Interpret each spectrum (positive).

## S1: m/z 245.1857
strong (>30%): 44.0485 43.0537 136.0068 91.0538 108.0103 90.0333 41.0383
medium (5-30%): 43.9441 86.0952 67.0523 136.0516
[M+H]+ of C12H24N2O3; a weak lead is Leucylleucine, CC(C)CC(N)C(=O)NC(CC(C)C)C(=O)O or something close to it. Class: Carboxylic acids and derivatives. Estimated probability 0.66. tR 213 s.
Ranked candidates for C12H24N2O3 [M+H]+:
- Leucylleucine, CC(C)CC(N)C(=O)NC(CC(C)C)C(=O)O (0.25)
- H-Leu-Ile-OH, CCC(C)C(NC(=O)C(N)CC(C)C)C(=O)O (0.04)
- other (0.71)

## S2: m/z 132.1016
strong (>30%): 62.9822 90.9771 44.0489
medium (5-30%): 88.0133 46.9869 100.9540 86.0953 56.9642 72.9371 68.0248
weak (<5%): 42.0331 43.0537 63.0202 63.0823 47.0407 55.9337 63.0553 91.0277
Mass differences fit CH2O2 to 86.0953. Assigned ions: 86.0953 C5H12N+, 44.0489 C2H6N+. The ion is C6H14NO2+. Much of the strong signal is not assigned to this ion. tR 213 s.

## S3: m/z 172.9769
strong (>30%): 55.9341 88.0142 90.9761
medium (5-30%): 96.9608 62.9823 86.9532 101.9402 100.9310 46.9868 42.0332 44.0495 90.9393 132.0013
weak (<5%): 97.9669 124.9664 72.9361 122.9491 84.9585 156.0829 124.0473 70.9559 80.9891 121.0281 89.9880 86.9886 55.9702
Likely inorganic or metal-containing ion. Estimated probability 0.80. tR 214 s.

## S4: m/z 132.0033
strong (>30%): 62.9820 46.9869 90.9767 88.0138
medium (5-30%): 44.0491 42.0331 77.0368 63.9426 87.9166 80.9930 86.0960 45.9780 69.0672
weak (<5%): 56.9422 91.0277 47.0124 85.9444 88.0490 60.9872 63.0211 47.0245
Likely inorganic or metal-containing ion. Estimated probability 0.80. tR 212 s.

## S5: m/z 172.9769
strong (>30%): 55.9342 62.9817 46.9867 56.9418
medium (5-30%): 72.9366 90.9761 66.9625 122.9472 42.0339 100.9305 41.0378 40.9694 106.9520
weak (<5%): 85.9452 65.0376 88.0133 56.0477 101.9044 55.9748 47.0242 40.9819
Likely inorganic or metal-containing ion. Estimated probability 0.80. tR 214 s.

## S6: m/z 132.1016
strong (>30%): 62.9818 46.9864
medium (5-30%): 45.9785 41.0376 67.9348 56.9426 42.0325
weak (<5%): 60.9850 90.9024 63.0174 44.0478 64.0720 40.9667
Mass differences fit C3H9NO2 to 41.0376. The ion is C6H14NO2+. This scan alone may not settle the call. Much of the strong signal is not assigned to this ion. tR 213 s.

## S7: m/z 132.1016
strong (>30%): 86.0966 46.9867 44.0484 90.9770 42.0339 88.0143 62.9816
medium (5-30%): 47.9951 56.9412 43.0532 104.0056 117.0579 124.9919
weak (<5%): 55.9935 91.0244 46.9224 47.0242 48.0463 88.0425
Mass differences fit CH2O2 to 86.0966. [M+H]+ of C6H13NO2; a weak lead is Leucine, CC(C)CC(N)C(=O)O or something close to it. Much of the strong signal is not assigned to this ion. tR 214 s.

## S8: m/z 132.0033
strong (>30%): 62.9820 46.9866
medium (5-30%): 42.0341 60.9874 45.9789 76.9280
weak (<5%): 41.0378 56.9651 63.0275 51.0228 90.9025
Likely inorganic or metal-containing ion. Estimated probability 0.80. tR 212 s.

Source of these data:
Organism: Aspergillus section Flavi
Mass spectrometer: Agilent Quadrupole Time-of-Flight LC/MS
This injection: medium: Czapek yeast agar (CYA); material: agar culture plugs; extract: isopropanol:ethyl acetate (1:3) with 1% formic acid; time: 7 days
Data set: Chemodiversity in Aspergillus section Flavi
